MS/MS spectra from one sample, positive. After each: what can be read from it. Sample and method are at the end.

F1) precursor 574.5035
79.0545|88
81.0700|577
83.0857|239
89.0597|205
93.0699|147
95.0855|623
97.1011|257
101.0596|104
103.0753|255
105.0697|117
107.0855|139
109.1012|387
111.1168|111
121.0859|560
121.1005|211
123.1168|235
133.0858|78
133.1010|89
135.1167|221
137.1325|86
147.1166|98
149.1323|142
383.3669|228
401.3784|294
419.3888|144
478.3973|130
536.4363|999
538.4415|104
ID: Best ion formula, uncertain: C33H68NO6+. Another ion of the same compound would help confirm this. tR 9.6 min.
Peaks: 149.1323 = C11H17+; 147.1166 = C11H15+; 137.1325 = C10H17+; 135.1167 = C10H15+; 133.1010 = C10H13+; 123.1168 = C9H15+; 111.1168 = C8H15+; 109.1012 = C8H13+; 107.0855 = C8H11+; 105.0697 = C8H9+; 103.0753 = C5H11O2+; 101.0596 = C5H9O2+; 97.1011 = C7H13+; 95.0855 = C7H11+; 93.0699 = C7H9+; 83.0857 = C6H11+; 81.0700 = C6H9+; 79.0545 = C6H7+

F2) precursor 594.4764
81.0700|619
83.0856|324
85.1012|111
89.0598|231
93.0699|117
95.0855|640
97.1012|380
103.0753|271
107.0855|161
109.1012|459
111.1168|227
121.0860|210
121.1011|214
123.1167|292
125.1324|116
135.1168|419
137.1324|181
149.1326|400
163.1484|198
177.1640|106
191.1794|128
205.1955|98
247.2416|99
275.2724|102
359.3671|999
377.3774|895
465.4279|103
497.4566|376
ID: By mass alone: 163.1484 C12H19+, 149.1326 C11H17+, 137.1324 C10H17+, 135.1168 C10H15+, 125.1324 C9H17+, 123.1167 C9H15+, 111.1168 C8H15+, 109.1012 C8H13+, 107.0855 C8H11+, 103.0753 C5H11O2+, 97.1012 C7H13+, 95.0855 C7H11+, 93.0699 C7H9+, 89.0598 C4H9O2+, 85.1012 C6H13+, 83.0856 C6H11+, 81.0700 C6H9+. Possible markers: 89.0598 (polyethylene glycol unit). No formula scored well. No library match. tR 9.6 min.

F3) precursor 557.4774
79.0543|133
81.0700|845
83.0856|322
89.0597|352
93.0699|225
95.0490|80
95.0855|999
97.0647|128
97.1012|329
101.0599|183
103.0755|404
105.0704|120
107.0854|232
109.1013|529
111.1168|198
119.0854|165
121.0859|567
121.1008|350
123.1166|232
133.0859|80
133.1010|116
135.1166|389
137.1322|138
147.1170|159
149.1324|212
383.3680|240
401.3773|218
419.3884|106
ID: Tentative formulas, best first: C33H65O6+ 0.87. Top candidate: [M+H]+ of C33H64O6. Under C33H65O6+: fragments: 149.1324 C11H17+, 147.1170 C11H15+, 137.1322 C10H17+, 135.1166 C10H15+, 133.1010 C10H13+, 123.1166 C9H15+, 119.0854 C9H11+, 111.1168 C8H15+, 109.1013 C8H13+, 107.0854 C8H11+, 105.0704 C8H9+, 103.0755 C5H11O2+, 101.0599 C5H9O2+, 97.1012 C7H13+, 97.0647 C6H9O+, 95.0855 C7H11+, 95.0490 C6H7O+, 93.0699 C7H9+, 83.0856 C6H11+, 81.0700 C6H9+, 79.0543 C6H7+. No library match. tR 9.6 min.

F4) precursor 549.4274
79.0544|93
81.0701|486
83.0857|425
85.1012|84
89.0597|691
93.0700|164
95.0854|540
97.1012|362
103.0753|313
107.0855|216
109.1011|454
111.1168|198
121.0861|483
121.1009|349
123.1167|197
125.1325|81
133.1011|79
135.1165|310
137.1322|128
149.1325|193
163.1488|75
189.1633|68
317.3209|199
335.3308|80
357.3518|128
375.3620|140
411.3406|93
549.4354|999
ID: By mass alone: 149.1325 C11H17+, 137.1322 C10H17+, 135.1165 C10H15+, 133.1011 C10H13+, 125.1325 C9H17+, 123.1167 C9H15+, 111.1168 C8H15+, 109.1011 C8H13+, 107.0855 C8H11+, 103.0753 C5H11O2+, 97.1012 C7H13+, 95.0854 C7H11+, 93.0700 C7H9+, 89.0597 C4H9O2+, 85.1012 C6H13+, 83.0857 C6H11+, 81.0701 C6H9+, 79.0544 C6H7+. Possible markers: 89.0597 (polyethylene glycol unit). Tentative formulas, best first: C32H57N2O5+ 0.35; C35H58NaO3+ 0.16. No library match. tR 9.6 min.

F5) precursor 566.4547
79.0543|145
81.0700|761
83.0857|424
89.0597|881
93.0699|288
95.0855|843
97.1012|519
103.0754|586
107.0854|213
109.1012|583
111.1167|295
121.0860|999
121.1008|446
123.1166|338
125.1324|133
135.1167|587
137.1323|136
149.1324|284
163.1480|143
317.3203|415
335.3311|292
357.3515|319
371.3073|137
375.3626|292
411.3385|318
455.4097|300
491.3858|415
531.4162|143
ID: Precursor loses H2O + NH3 to 531.4162. By mass alone: 163.1480 C12H19+, 149.1324 C11H17+, 137.1323 C10H17+, 135.1167 C10H15+, 125.1324 C9H17+, 123.1166 C9H15+, 111.1167 C8H15+, 109.1012 C8H13+, 107.0854 C8H11+, 103.0754 C5H11O2+, 97.1012 C7H13+, 95.0855 C7H11+, 93.0699 C7H9+, 89.0597 C4H9O2+, 83.0857 C6H11+, 81.0700 C6H9+, 79.0543 C6H7+. Possible markers: 89.0597 (polyethylene glycol unit). Tentative formulas, best first: C30H65NO6P+ 0.29; C37H60NO3+ 0.14. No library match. tR 9.6 min.

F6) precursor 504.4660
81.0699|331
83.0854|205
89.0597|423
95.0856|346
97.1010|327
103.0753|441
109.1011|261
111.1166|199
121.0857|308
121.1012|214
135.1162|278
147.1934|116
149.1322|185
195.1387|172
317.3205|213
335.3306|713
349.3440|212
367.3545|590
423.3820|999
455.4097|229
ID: By mass alone: 149.1322 C11H17+, 111.1166 C8H15+, 109.1011 C8H13+, 103.0753 C5H11O2+, 97.1010 C7H13+, 95.0856 C7H11+, 89.0597 C4H9O2+, 83.0854 C6H11+, 81.0699 C6H9+. Possible markers: 89.0597 (polyethylene glycol unit). No formula scored well. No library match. tR 9.7 min.

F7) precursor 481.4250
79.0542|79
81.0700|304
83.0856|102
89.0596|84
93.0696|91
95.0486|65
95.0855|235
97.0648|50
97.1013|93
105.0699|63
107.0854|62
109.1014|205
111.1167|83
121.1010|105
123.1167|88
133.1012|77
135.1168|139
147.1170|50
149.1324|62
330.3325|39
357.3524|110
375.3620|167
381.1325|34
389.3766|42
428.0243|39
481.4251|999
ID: Best ion formula, uncertain: C30H57O4+. This spectrum alone may not be enough to confirm it. tR 9.7 min.
Peaks: 481.4251 = C30H57O4+ precursor; 389.3766 = C27H49O+; 375.3620 = C26H47O+; 149.1324 = C11H17+; 147.1170 = C11H15+; 135.1168 = C10H15+; 133.1012 = C10H13+; 123.1167 = C9H15+; 111.1167 = C8H15+; 109.1014 = C8H13+; 107.0854 = C8H11+; 105.0699 = C8H9+; 97.1013 = C7H13+; 97.0648 = C6H9O+; 95.0855 = C7H11+; 95.0486 = C6H7O+; 93.0696 = C7H9+; 83.0856 = C6H11+; 81.0700 = C6H9+; 79.0542 = C6H7+

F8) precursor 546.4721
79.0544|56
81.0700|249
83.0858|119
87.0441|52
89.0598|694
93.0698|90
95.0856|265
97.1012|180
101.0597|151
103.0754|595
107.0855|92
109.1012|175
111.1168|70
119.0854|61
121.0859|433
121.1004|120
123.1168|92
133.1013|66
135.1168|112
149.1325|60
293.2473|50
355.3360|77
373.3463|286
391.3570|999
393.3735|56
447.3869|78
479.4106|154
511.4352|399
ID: Precursor loses H2O + NH3 to 511.4352. By mass alone: 149.1325 C11H17+, 135.1168 C10H15+, 133.1013 C10H13+, 123.1168 C9H15+, 119.0854 C9H11+, 111.1168 C8H15+, 109.1012 C8H13+, 107.0855 C8H11+, 103.0754 C5H11O2+, 101.0597 C5H9O2+, 97.1012 C7H13+, 95.0856 C7H11+, 93.0698 C7H9+, 89.0598 C4H9O2+, 87.0441 C4H7O2+, 83.0858 C6H11+, 81.0700 C6H9+, 79.0544 C6H7+. Possible markers: 89.0598 (polyethylene glycol unit). Tentative formulas, best first: C31H64NO6+ 0.30. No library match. tR 9.7 min.

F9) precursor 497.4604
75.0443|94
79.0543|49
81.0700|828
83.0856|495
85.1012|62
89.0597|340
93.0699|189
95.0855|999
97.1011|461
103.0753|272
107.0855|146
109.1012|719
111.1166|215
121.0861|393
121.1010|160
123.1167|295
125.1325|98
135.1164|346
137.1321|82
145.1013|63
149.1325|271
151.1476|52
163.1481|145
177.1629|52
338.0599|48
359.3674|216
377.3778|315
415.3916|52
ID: By mass alone: 163.1481 C12H19+, 151.1476 C11H19+, 149.1325 C11H17+, 145.1013 C11H13+, 137.1321 C10H17+, 135.1164 C10H15+, 125.1325 C9H17+, 123.1167 C9H15+, 111.1166 C8H15+, 109.1012 C8H13+, 107.0855 C8H11+, 103.0753 C5H11O2+, 97.1011 C7H13+, 95.0855 C7H11+, 93.0699 C7H9+, 89.0597 C4H9O2+, 85.1012 C6H13+, 83.0856 C6H11+, 81.0700 C6H9+, 75.0443 C3H7O2+. Possible markers: 89.0597 (polyethylene glycol unit). No formula scored well. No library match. tR 9.7 min.

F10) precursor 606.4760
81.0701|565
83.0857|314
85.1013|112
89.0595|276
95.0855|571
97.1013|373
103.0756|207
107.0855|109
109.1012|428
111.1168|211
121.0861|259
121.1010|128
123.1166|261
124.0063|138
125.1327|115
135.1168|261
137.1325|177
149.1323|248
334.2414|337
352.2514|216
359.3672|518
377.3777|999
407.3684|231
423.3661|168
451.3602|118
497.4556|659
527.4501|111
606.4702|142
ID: Best ion formula, uncertain: C33H68NO6S+. A better scan would help confirm this. tR 9.8 min.
Peaks: 606.4702 = C33H68NO6S+ precursor; 527.4501 = C32H63O3S+; 497.4556 = C31H61O4+; 377.3777 = C26H49O+; 352.2514 = C17H38NO4S+; 334.2414 = C17H36NO3S+; 149.1323 = C11H17+; 137.1325 = C10H17+; 135.1168 = C10H15+; 125.1327 = C9H17+; 124.0063 = C2H6NO3S+; 123.1166 = C9H15+; 111.1168 = C8H15+; 109.1012 = C8H13+; 107.0855 = C8H11+; 103.0756 = C5H11O2+; 97.1013 = C7H13+; 95.0855 = C7H11+; 85.1013 = C6H13+; 83.0857 = C6H11+; 81.0701 = C6H9+

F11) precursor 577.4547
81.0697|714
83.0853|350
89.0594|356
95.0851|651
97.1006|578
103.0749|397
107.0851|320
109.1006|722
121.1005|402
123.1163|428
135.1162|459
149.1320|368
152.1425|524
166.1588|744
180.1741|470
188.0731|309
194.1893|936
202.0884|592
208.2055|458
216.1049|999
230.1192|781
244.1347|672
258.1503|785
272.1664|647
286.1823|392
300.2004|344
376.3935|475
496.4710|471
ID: By mass alone: 166.1588 C11H20N+, 149.1320 C11H17+, 135.1162 C10H15+, 123.1163 C9H15+, 109.1006 C8H13+, 107.0851 C8H11+, 103.0749 C5H11O2+, 97.1006 C7H13+, 95.0851 C7H11+, 89.0594 C4H9O2+, 83.0853 C6H11+, 81.0697 C6H9+. Possible markers: 89.0594 (polyethylene glycol unit). No formula scored well. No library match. tR 9.8 min.

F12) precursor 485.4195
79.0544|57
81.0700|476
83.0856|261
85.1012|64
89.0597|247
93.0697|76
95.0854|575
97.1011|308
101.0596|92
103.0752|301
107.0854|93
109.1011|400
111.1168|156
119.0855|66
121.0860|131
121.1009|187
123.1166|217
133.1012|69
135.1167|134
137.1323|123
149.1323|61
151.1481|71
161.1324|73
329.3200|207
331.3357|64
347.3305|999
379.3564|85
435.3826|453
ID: Tentative formulas, best first: C29H57O5+ 0.93. Top candidate: [M+H]+ of C29H56O5. Under C29H57O5+: fragment formulas: 435.3826 C28H51O3+, 379.3564 C25H47O2+, 161.1324 C12H17+, 151.1481 C11H19+, 149.1323 C11H17+, 137.1323 C10H17+, 135.1167 C10H15+, 133.1012 C10H13+, 123.1166 C9H15+, 119.0855 C9H11+, 111.1168 C8H15+, 109.1011 C8H13+, 107.0854 C8H11+, 103.0752 C5H11O2+, 101.0596 C5H9O2+, 97.1011 C7H13+, 95.0854 C7H11+, 93.0697 C7H9+, 85.1012 C6H13+, 83.0856 C6H11+, 81.0700 C6H9+, 79.0544 C6H7+. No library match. tR 9.9 min.

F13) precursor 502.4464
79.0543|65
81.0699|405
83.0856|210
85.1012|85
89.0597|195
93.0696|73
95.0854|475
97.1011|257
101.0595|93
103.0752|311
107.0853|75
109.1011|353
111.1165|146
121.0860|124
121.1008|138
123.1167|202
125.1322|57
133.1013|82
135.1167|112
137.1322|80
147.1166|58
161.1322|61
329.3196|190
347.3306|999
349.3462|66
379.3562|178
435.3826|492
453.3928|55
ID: Best ion formula, uncertain: C29H60NO5+. tR 9.9 min.
Peaks: 453.3928 = C28H53O4+; 435.3826 = C28H51O3+; 161.1322 = C12H17+; 147.1166 = C11H15+; 137.1322 = C10H17+; 135.1167 = C10H15+; 133.1013 = C10H13+; 125.1322 = C9H17+; 123.1167 = C9H15+; 111.1165 = C8H15+; 109.1011 = C8H13+; 107.0853 = C8H11+; 103.0752 = C5H11O2+; 101.0595 = C5H9O2+; 97.1011 = C7H13+; 95.0854 = C7H11+; 93.0696 = C7H9+; 85.1012 = C6H13+; 83.0856 = C6H11+; 81.0699 = C6H9+; 79.0543 = C6H7+

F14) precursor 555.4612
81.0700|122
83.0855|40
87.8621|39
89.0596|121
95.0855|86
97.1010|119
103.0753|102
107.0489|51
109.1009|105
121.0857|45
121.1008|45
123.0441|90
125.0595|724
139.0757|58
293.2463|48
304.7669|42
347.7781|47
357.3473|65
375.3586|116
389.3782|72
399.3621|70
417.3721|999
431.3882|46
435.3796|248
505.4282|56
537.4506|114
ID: Best ion formula, uncertain: C33H63O6+. tR 9.9 min.
Chance of each structure for C33H62O6 [M+H]+: 21% CCCCCCCCCCC(O)COCCOCC(O)CCCCCCCCCCCCC1=CC(C)OC1=O; 79% not listed
Peaks: 537.4506 = C33H61O5+; 389.3782 = C27H49O+; 293.2463 = C19H33O2+; 139.0757 = C8H11O2+; 125.0595 = C7H9O2+; 123.0441 = C7H7O2+; 109.1009 = C8H13+; 107.0489 = C7H7O+; 103.0753 = C5H11O2+; 97.1010 = C7H13+; 95.0855 = C7H11+; 81.0700 = C6H9+

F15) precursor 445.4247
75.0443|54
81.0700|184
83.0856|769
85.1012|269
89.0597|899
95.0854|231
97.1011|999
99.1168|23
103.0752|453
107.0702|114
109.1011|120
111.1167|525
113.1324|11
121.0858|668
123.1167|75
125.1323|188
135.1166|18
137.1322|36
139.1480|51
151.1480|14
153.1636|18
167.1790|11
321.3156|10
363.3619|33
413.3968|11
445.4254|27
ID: Tentative formulas, best first: C27H57O4+ 0.79. Top candidate: [M+H]+ of C27H56O4. Under C27H57O4+: fragment formulas: 139.1480 C10H19+, 125.1323 C9H17+, 123.1167 C9H15+, 111.1167 C8H15+, 109.1011 C8H13+, 107.0702 C4H11O3+, 103.0752 C5H11O2+, 97.1011 C7H13+, 95.0854 C7H11+, 85.1012 C6H13+, 83.0856 C6H11+, 81.0700 C6H9+, 75.0443 C3H7O2+. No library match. tR 9.9 min.

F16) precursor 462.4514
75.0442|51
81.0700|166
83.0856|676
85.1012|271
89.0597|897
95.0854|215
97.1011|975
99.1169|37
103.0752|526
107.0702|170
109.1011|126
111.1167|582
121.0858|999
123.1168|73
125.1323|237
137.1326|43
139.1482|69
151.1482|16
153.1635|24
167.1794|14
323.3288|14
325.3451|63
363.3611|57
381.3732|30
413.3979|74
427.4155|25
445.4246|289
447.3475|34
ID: Precursor loses NH3 to 445.4246. By mass alone: 139.1482 C10H19+, 125.1323 C9H17+, 123.1168 C9H15+, 111.1167 C8H15+, 109.1011 C8H13+, 107.0702 C4H11O3+, 103.0752 C5H11O2+, 97.1011 C7H13+, 95.0854 C7H11+, 89.0597 C4H9O2+, 85.1012 C6H13+, 83.0856 C6H11+, 81.0700 C6H9+, 75.0442 C3H7O2+. Possible markers: 89.0597 (polyethylene glycol unit). No formula scored well. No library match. tR 9.9 min.

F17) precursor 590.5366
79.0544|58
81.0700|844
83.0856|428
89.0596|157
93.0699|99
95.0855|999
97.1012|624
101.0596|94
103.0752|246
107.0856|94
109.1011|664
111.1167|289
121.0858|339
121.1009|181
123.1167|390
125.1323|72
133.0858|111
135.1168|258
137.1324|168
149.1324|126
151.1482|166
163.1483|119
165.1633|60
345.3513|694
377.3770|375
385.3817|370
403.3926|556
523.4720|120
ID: By mass alone: 165.1633 C12H21+, 163.1483 C12H19+, 151.1482 C11H19+, 149.1324 C11H17+, 137.1324 C10H17+, 135.1168 C10H15+, 133.0858 C6H13O3+, 125.1323 C9H17+, 123.1167 C9H15+, 111.1167 C8H15+, 109.1011 C8H13+, 107.0856 C8H11+, 103.0752 C5H11O2+, 101.0596 C5H9O2+, 97.1012 C7H13+, 95.0855 C7H11+, 93.0699 C7H9+, 89.0596 C4H9O2+, 83.0856 C6H11+, 81.0700 C6H9+, 79.0544 C6H7+. Possible markers: 89.0596 (polyethylene glycol unit). No formula scored well. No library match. tR 9.9 min.

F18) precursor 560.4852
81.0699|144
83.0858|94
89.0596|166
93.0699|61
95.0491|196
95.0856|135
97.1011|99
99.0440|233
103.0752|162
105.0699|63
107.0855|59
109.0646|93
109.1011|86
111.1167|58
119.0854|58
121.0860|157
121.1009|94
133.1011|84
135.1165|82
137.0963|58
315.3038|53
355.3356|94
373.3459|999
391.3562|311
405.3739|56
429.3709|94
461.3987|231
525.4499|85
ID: By mass alone: 137.0963 C9H13O+, 135.1165 C10H15+, 133.1011 C10H13+, 119.0854 C9H11+, 111.1167 C8H15+, 109.1011 C8H13+, 109.0646 C7H9O+, 107.0855 C8H11+, 105.0699 C8H9+, 103.0752 C5H11O2+, 99.0440 C5H7O2+, 97.1011 C7H13+, 95.0856 C7H11+, 95.0491 C6H7O+, 93.0699 C7H9+, 89.0596 C4H9O2+, 83.0858 C6H11+, 81.0699 C6H9+. Possible markers: 89.0596 (polyethylene glycol unit). No formula scored well. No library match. tR 9.9 min.

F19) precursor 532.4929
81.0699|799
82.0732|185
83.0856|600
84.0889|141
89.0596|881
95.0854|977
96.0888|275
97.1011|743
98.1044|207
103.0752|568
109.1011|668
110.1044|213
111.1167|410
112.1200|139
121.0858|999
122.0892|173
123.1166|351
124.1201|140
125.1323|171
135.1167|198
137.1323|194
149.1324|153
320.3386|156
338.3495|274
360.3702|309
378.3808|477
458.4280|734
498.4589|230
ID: By mass alone: 149.1324 C11H17+, 137.1323 C10H17+, 135.1167 C10H15+, 125.1323 C9H17+, 123.1166 C9H15+, 111.1167 C8H15+, 109.1011 C8H13+, 103.0752 C5H11O2+, 97.1011 C7H13+, 95.0854 C7H11+, 89.0596 C4H9O2+, 83.0856 C6H11+, 81.0699 C6H9+. Possible markers: 89.0596 (polyethylene glycol unit). Tentative formulas, best first: C31H66NO5+ 0.30. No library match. tR 10.0 min.

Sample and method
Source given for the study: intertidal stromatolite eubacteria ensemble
Mass spectrometer: Q Exactive
Preparation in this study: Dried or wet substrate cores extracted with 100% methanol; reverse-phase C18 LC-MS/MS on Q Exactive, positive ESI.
Sample: extract: methanol (100%); time: day 2; setting: Lower of pool; material: stromatolite substrate core; method: C18 reverse phase, positive ESI, Q Exactive; core depth: bottom
Title: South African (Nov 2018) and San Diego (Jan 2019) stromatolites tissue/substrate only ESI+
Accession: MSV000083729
